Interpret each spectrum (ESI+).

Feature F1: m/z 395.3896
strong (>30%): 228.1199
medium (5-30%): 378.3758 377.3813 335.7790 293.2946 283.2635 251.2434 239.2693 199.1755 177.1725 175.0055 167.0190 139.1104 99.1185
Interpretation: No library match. Formula: undetermined. Neutral losses: H2O to 377.3813. Small ions: 99.1185 C7H15+. Retention time: 515 s.

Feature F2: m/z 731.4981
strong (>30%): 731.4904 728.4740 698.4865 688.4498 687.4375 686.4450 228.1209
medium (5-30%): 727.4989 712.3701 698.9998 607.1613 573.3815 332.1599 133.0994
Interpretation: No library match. Formula: undetermined. Neutral losses: C2H7N to 686.4450. Retention time: 566 s.

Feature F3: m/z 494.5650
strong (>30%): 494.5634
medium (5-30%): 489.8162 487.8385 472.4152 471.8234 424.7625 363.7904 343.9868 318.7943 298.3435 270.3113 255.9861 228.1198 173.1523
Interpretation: Best ion formula, uncertain: C34H72N+. This scan alone may not settle the call. Retention time: 585 s.

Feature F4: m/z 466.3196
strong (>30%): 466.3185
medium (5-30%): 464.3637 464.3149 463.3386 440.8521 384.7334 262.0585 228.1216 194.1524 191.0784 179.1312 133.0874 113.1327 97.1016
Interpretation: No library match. Formula: undetermined. Small ions: 113.1327 C8H17+, 97.1016 C7H13+. Retention time: 503 s.

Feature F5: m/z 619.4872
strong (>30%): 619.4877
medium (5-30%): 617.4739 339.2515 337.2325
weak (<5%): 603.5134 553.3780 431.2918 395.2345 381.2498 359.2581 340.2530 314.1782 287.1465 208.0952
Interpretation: Best ion formula, uncertain: C33H68N2O6P+. The call may need more than this one scan. Retention time: 512 s.

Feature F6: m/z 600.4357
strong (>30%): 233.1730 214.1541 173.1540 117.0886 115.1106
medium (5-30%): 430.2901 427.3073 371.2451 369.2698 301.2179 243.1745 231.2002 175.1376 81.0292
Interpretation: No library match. Formula candidates: C35H58N3O5+ (score 0.10, explains 88%). Retention time: 531 s.

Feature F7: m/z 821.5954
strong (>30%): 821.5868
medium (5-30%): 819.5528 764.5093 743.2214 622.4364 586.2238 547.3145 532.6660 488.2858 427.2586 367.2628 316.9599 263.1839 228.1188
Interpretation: Best ion formula, uncertain: C42H86NaO13+. Another ion of the same compound would help confirm this. Retention time: 508 s.

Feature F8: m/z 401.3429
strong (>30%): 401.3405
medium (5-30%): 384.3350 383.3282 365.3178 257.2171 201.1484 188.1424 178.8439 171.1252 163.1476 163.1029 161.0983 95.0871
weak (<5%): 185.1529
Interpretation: Best ion formula, uncertain: C27H45O2+. Retention time: 488 s.

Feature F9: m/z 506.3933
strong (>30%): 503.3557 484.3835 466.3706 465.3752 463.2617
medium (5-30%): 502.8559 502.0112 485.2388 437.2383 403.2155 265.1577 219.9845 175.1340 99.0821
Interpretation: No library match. Formula: undetermined. Small ions: 99.0821 C6H11O+. Retention time: 485 s.

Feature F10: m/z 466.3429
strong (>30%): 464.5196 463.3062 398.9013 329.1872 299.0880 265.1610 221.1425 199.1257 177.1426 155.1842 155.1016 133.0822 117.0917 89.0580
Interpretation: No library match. Formula: undetermined. Small ions: 89.0580 C4H9O2+. Possible markers: 89.0580 (polyethylene glycol unit). Retention time: 502 s.

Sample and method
Species: Homo sapiens
Acquired on: maXis
Preparation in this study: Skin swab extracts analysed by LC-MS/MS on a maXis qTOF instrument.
This injection: material: skin swab extract
Data set: skin swabs
